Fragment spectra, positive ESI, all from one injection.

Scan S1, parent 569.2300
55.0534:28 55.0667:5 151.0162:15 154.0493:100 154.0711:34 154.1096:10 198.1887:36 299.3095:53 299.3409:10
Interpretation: Ion formula probably C33H38KO6+. This ion alone may not settle the call. Some main peaks are unassigned, so the spectrum may be mixed. Observed at 292 s.

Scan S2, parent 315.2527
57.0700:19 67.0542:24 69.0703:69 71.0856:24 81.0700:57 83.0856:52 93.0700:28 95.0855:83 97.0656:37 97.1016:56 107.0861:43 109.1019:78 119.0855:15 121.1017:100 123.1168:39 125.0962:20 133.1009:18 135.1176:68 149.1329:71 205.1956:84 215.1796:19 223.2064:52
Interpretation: Ion formula C18H35O4+; adduct and structure open. Observed at 292 s.

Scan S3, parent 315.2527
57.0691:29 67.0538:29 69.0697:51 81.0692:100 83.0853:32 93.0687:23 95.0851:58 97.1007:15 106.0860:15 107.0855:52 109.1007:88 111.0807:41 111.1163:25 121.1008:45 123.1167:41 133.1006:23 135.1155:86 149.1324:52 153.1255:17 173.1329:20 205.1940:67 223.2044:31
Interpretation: C18H35O4+; most likely C18H34O4 as [M+H]+. No structure assigned. Class: Glycerolipids. Observed at 294 s.
Assigned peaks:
- 57.0691: C4H9+
- 67.0538: C5H7+
- 69.0697: C5H9+
- 81.0692: C6H9+
- 83.0853: C6H11+
- 93.0687: C7H9+
- 95.0851: C7H11+
- 97.1007: C7H13+
- 107.0855: C8H11+
- 109.1007: C8H13+
- 111.0807: C7H11O+
- 111.1163: C8H15+
- 121.1008: C9H13+
- 123.1167: C9H15+
- 133.1006: C10H13+
- 135.1155: C10H15+
- 149.1324: C11H17+
- 205.1940: C15H25+
- 223.2044: C15H27O+ (loss of C3H8O3)

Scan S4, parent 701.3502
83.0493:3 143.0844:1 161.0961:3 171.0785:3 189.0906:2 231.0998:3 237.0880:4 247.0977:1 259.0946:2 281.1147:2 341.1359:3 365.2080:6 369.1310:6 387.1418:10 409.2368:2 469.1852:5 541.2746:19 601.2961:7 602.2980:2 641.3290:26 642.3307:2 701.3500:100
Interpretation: C36H54NaO12+; most likely C36H54O12 as [M+Na]+. No structure assigned. Observed at 294 s.
Assigned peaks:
- 83.0493: C5H7O+
- 143.0844: C11H11+
- 161.0961: C11H13O+
- 189.0906: C12H13O2+
- 231.0998: C14H15O3+
- 237.0880: C14H14NaO2+
- 409.2368: C26H33O4+
- 701.3500: C36H54NaO12+ precursor
Possible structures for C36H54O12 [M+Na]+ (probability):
- CC=C(C)C(=O)OC1C(C)=C2C(C1OC(=O)CCCCCCCCC)C(C)(OC(C)=O)CC(OC(=O)CCC)C1(O)C2OC(=O)C1(C)O (in silico) (11%)
- CC=C(C)C(=O)OC1C(C)=C2C(C1OC(=O)CCCCCCC)C(C)(OC(=O)CCC)CC(OC(=O)CCC)C1(O)C2OC(=O)C1(C)O (9%)
- CC=C(C)C(=O)OC1C(C)=C2C(C1OC(=O)CCCCC(C)CC)C(C)(OC(C)=O)CC(OC(=O)C(C)CC)C1(O)C2OC(=O)C1(C)O (6%)
- not listed (74%)

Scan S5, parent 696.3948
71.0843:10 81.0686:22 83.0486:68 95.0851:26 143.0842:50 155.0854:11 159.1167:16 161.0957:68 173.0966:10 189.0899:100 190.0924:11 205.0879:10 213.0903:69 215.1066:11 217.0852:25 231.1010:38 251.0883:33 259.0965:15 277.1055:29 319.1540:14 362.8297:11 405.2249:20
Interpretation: Ion formula probably C36H58NO12+. Observed at 295 s.
Assigned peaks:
- 71.0843: C5H11+
- 81.0686: C6H9+
- 83.0486: C5H7O+
- 95.0851: C7H11+
- 143.0842: C11H11+
- 155.0854: C12H11+
- 159.1167: C12H15+
- 161.0957: C11H13O+
- 189.0899: C12H13O2+
- 205.0879: C15H11N+•
- 213.0903: C14H13O2+
- 215.1066: C14H15O2+
- 217.0852: C13H13O3+
- 231.1010: C14H15O3+
- 259.0965: C15H15O4+
- 277.1055: C15H17O5+
- 319.1540: C18H23O5+
- 405.2249: C23H33O6+
Possible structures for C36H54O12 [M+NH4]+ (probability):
- CC=C(C)C(=O)OC1C(C)=C2C(C1OC(=O)CCCCCCC)C(C)(OC(=O)CCC)CC(OC(=O)CCC)C1(O)C2OC(=O)C1(C)O (14%)
- CC=C(C)C(=O)OC1C(C)=C2C(C1OC(=O)CCCCCCC)C(C)(OC(C)=O)CC(O)C1(OC(=O)CCCCC)C2OC(=O)C1(C)O (4%)
- COC(C)(C)C=CC(O)C(C)(O)C1C(O)CC2(C)C3CCc4c(cc(OC5OC(CO)C(O)C(O)C5O)c(O)c4C)C3(C)C(=O)CC12C (3%)
- CC=C(C)C(=O)OC1C(C)=C2C(C1OC(=O)CCCCC(C)CC)C(C)(OC(C)=O)CC(OC(=O)C(C)CC)C1(O)C2OC(=O)C1(C)O (3%)
- not listed (76%)

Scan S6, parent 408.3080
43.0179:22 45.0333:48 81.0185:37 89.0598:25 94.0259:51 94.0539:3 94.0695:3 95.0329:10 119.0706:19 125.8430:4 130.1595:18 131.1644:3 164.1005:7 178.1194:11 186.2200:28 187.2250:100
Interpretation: Low-mass fragments fit 119.0706 C5H11O3+, 89.0598 C4H9O2+, 45.0333 C2H5O+, 43.0179 C2H3O+. Commonly read as 89.0598 (polyethylene glycol unit), though other structures fit. Observed at 296 s.

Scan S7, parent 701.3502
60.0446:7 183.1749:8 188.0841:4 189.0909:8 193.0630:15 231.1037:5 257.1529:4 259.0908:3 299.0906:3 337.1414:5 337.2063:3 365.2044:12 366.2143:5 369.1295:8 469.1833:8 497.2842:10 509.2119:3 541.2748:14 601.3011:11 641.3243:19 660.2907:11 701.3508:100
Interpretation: Ion formula probably C36H54NaO12+. Observed at 296 s.
Assigned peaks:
- 189.0909: C12H13O2+
- 193.0630: C14H9O+
- 257.1529: C17H21O2+
- 299.0906: C17H15O5+
- 366.2143: C22H31NaO3+•
- 469.1833: C24H30NaO8+
- 497.2842: C28H42NaO6+
- 509.2119: C27H34NaO8+
- 601.3011: C33H45O10+
- 641.3243: C34H50NaO10+ (loss of C2H4O2)
- 701.3508: C36H54NaO12+ precursor

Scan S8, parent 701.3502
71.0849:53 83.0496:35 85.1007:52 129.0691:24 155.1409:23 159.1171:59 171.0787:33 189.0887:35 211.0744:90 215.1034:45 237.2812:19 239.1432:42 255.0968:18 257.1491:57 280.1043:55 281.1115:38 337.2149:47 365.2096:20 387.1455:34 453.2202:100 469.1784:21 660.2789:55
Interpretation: Ion formula probably C36H54NaO12+. A better scan would help confirm this. Observed at 296 s.
Assigned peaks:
- 71.0849: C5H11+
- 83.0496: C5H7O+
- 85.1007: C6H13+
- 129.0691: C10H9+
- 159.1171: C12H15+
- 171.0787: C12H11O+
- 189.0887: C10H14NaO2+
- 211.0744: C14H11O2+
- 215.1034: C12H16NaO2+
- 239.1432: C17H19O+
- 255.0968: C14H16NaO3+
- 257.1491: C15H22NaO2+
- 280.1043: C16H17NaO3+•
- 337.2149: C23H29O2+
- 365.2096: C24H29O3+
- 453.2202: C25H34NaO6+
- 469.1784: C24H30NaO8+

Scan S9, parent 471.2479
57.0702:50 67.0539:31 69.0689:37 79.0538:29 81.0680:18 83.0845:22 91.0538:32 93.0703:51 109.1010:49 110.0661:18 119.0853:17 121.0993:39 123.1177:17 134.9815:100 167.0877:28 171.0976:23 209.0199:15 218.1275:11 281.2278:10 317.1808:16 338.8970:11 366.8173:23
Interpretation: C22H41NaO7P+; most likely C22H41O7P as [M+Na]+. No structure assigned. A better scan would help confirm this. Observed at 297 s.
Assigned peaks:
- 57.0702: C4H9+
- 67.0539: C5H7+
- 69.0689: C5H9+
- 79.0538: C6H7+
- 83.0845: C6H11+
- 91.0538: C7H7+
- 93.0703: C7H9+
- 109.1010: C8H13+
- 119.0853: C9H11+
- 134.9815: CH5NaO4P+
- 171.0976: C7H16NaO3+
Possible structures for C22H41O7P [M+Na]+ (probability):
- CCCCCC=CCC=CCCCCCCCC(=O)OCC(O)COP(=O)(O)OC (37%)
- CCCCCC=CCC=CCCCCCCCC(=O)OC(CO)COP(=O)(O)OC (in silico) (4%)
- not listed (59%)

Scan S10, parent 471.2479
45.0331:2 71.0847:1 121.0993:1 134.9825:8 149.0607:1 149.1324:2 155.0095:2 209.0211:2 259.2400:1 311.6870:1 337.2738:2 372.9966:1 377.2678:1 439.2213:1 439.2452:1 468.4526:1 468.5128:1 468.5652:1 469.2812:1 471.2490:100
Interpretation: Ion formula C22H41NaO7P+; adduct and structure open. A better scan would help confirm this. Observed at 300 s.

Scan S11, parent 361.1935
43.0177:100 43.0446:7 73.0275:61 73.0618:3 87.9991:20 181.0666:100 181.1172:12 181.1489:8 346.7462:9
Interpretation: Low-mass fragments fit 73.0275 C3H5O2+, 43.0177 C2H3O+. Observed at 301 s.

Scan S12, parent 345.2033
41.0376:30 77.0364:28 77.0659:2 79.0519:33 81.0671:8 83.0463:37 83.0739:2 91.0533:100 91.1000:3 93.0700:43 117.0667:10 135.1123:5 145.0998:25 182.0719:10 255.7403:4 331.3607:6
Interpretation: Ion formula probably C19H30NaO4+. A better scan would help confirm this. Observed at 302 s.
Assigned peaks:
- 41.0376: C3H5+
- 83.0463: C3H8NaO+
- 91.0533: C7H7+
- 93.0700: C7H9+
- 145.0998: C11H13+

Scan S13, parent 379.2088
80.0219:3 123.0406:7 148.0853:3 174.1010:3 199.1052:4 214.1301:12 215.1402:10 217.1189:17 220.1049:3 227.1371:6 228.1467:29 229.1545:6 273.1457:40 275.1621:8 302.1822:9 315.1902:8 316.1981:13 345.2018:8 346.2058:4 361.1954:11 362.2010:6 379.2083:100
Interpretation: C19H32NaO6+; most likely C19H32O6 as [M+Na]+. No structure assigned. Observed at 302 s.
Assigned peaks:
- 123.0406: C5H8NaO2+
- 215.1402: C13H20NaO+
- 217.1189: C12H18NaO2+
- 228.1467: C14H21NaO+•
- 229.1545: C14H22NaO+
- 273.1457: C15H22NaO3+
- 302.1822: C17H27NaO3+•
- 315.1902: C18H28NaO3+ (loss of CH2O2 + H2O)
- 316.1981: C18H29NaO3+•
- 361.1954: C19H30NaO5+ (loss of H2O)
- 379.2083: C19H32NaO6+ precursor

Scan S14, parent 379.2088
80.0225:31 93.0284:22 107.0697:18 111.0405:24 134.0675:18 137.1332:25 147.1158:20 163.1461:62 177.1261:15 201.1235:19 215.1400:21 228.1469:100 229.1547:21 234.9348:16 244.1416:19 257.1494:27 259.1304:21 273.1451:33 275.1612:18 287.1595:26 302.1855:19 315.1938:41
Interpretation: C19H32NaO6+; most likely C19H32O6 as [M+Na]+. No structure assigned. A better scan would help confirm this. Observed at 302 s.
Assigned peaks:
- 107.0697: C4H11O3+
- 111.0405: C4H8NaO2+
- 147.1158: C11H15+
- 177.1261: C12H17O+
- 201.1235: C12H18NaO+
- 215.1400: C13H20NaO+
- 228.1469: C14H21NaO+•
- 229.1547: C14H22NaO+
- 244.1416: C14H21NaO2+•
- 257.1494: C15H22NaO2+
- 273.1451: C15H22NaO3+
- 275.1612: C15H24NaO3+
- 287.1595: C16H24NaO3+ (loss of C3H8O3)

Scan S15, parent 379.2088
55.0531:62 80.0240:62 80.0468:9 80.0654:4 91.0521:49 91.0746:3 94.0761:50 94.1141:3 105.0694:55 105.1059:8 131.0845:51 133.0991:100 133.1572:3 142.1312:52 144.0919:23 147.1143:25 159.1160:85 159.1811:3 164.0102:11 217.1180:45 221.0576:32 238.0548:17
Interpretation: C19H32NaO6+; most likely C19H32O6 as [M+Na]+. No structure assigned. A better scan would help confirm this. Observed at 302 s.
Assigned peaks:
- 55.0531: C4H7+
- 105.0694: C8H9+
- 131.0845: C10H11+
- 144.0919: C11H12+•
- 159.1160: C12H15+
- 217.1180: C12H18NaO2+

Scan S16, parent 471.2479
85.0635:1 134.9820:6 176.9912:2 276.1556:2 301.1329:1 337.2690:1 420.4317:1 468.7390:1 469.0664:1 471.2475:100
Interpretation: C22H41NaO7P+; most likely C22H41O7P as [M+Na]+. No structure assigned. A better scan would help confirm this. Observed at 302 s.
Assigned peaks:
- 85.0635: C5H9O+
- 134.9820: CH5NaO4P+
- 176.9912: C3H7NaO5P+
- 337.2690: C19H38NaO3+
- 471.2475: C22H41NaO7P+ precursor
Possible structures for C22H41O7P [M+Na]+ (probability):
- CCCCCC=CCC=CCCCCCCCC(=O)OCC(O)COP(=O)(O)OC (37%)
- CCCCCC=CCC=CCCCCCCCC(=O)OC(CO)COP(=O)(O)OC (in silico) (4%)
- not listed (59%)

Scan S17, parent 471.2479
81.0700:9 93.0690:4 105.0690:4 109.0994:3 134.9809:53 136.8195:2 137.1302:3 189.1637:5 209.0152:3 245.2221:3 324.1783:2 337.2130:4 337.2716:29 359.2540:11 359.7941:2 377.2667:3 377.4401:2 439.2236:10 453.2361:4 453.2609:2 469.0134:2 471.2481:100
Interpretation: [M+Na]+ of C22H41O7P; a weak lead is CCCCCC=CCC=CCCCCCCCC(=O)OCC(O)COP(=O)(O)OC or something close to it. Observed at 302 s.
Assigned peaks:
- 81.0700: C6H9+
- 93.0690: C7H9+
- 105.0690: C8H9+
- 134.9809: CH5NaO4P+
- 189.1637: C14H21+
- 359.2540: C21H36NaO3+
- 377.2667: C21H38NaO4+ (loss of CH3O3P)
- 453.2361: C22H39NaO6P+ (loss of H2O)
- 471.2481: C22H41NaO7P+ precursor
Possible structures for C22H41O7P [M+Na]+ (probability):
- CCCCCC=CCC=CCCCCCCCC(=O)OCC(O)COP(=O)(O)OC (44%)
- CCCCCC=CCC=CCCCCCCCC(=O)OC(CO)COP(=O)(O)OC (in silico) (6%)
- not listed (50%)

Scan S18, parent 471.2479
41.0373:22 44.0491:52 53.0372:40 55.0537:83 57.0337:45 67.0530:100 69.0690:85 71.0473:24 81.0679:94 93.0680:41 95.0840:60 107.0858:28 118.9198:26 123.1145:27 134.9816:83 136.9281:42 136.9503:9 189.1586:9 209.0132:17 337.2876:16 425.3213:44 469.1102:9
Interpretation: C22H41NaO7P+; most likely C22H41O7P as [M+Na]+. No structure assigned. A better scan would help confirm this. Observed at 302 s.
Assigned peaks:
- 55.0537: C4H7+
- 57.0337: C3H5O+
- 67.0530: C5H7+
- 69.0690: C5H9+
- 107.0858: C8H11+
- 134.9816: CH5NaO4P+
Possible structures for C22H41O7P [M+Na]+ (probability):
- CCCCCC=CCC=CCCCCCCCC(=O)OCC(O)COP(=O)(O)OC (37%)
- CCCCCC=CCC=CCCCCCCCC(=O)OC(CO)COP(=O)(O)OC (in silico) (4%)
- not listed (59%)

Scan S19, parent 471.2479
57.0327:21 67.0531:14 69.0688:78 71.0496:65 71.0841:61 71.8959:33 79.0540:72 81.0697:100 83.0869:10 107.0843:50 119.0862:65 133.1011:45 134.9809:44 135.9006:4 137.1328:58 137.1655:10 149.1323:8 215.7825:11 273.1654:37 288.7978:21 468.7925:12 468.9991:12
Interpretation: Ion formula probably C26H35N2O6+. Observed at 304 s.
Assigned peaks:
- 57.0327: C3H5O+
- 67.0531: C5H7+
- 69.0688: C5H9+
- 71.0496: C4H7O+
- 79.0540: C6H7+
- 81.0697: C6H9+
- 107.0843: C8H11+
- 133.1011: C10H13+
- 137.1328: C10H17+
- 149.1323: C11H17+

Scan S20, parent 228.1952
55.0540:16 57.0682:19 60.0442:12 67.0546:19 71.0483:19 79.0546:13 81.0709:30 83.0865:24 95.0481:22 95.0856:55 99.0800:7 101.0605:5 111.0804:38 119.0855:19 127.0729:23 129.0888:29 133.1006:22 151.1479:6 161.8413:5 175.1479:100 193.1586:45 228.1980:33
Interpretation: C13H26NO2+; most likely C13H25NO2 as [M+H]+. No structure assigned. Observed at 304 s.
Assigned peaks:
- 55.0540: C4H7+
- 60.0442: C2H6NO+
- 67.0546: C5H7+
- 71.0483: C4H7O+
- 79.0546: C6H7+
- 95.0481: C6H7O+
- 95.0856: C7H11+
- 99.0800: C6H11O+
- 111.0804: C7H11O+
- 119.0855: C9H11+
- 133.1006: C10H13+ (loss of C3H13NO2)
- 151.1479: C11H19+ (loss of C2H7NO2)
- 175.1479: C13H19+ (loss of 2 H2O + NH3)
- 193.1586: C13H21O+ (loss of H2O + NH3)
Possible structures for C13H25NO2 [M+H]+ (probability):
- 13-aminotridec-8-enoic acid, NCCCCC=CCCCCCCC(=O)O (42%)
- 1-(heptan-2-ylamino)cyclopentane-1-carboxylic acid, CCCCCC(C)NC1(C(=O)O)CCCC1 (4%)
- not listed (54%)

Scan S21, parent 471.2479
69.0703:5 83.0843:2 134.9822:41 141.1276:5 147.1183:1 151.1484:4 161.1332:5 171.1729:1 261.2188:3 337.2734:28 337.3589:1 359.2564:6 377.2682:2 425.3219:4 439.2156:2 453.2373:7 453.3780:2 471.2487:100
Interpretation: [M+Na]+ of C22H41O7P; a weak lead is CCCCCC=CCC=CCCCCCCCC(=O)OCC(O)COP(=O)(O)OC or something close to it. Observed at 305 s.
Assigned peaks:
- 69.0703: C5H9+
- 83.0843: C6H11+
- 134.9822: CH5NaO4P+
- 141.1276: C9H17O+
- 151.1484: C11H19+
- 337.2734: C21H37O3+
- 453.2373: C22H39NaO6P+ (loss of H2O)
- 471.2487: C22H41NaO7P+ precursor
Possible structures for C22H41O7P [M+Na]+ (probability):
- CCCCCC=CCC=CCCCCCCCC(=O)OCC(O)COP(=O)(O)OC (45%)
- CCCCCC=CCC=CCCCCCCCC(=O)OC(CO)COP(=O)(O)OC (in silico) (6%)
- not listed (49%)

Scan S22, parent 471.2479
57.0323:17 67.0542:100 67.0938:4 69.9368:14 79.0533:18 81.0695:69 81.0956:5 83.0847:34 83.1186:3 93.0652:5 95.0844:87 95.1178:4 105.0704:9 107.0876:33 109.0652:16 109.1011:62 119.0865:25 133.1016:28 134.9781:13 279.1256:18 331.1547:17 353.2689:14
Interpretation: C22H41NaO7P+; most likely C22H41O7P as [M+Na]+. No structure assigned. A better scan would help confirm this. Observed at 306 s.
Assigned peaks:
- 57.0323: C3H5O+
- 67.0542: C5H7+
- 79.0533: C6H7+
- 81.0695: C6H9+
- 83.0847: C6H11+
- 95.0844: C7H11+
- 105.0704: C8H9+
- 109.0652: C7H9O+
- 109.1011: C8H13+
- 353.2689: C21H37O4+
Possible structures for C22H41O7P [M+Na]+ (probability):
- CCCCCC=CCC=CCCCCCCCC(=O)OCC(O)COP(=O)(O)OC (37%)
- CCCCCC=CCC=CCCCCCCCC(=O)OC(CO)COP(=O)(O)OC (in silico) (4%)
- not listed (59%)

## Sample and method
Sample origin: Thapsia garganica
Preparation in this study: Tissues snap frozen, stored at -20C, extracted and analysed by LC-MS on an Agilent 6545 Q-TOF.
Data set: Thapsia Chemical Defense
Tags: Thapsia, Chemical defense, Thapsigargin, Nortrilobolide
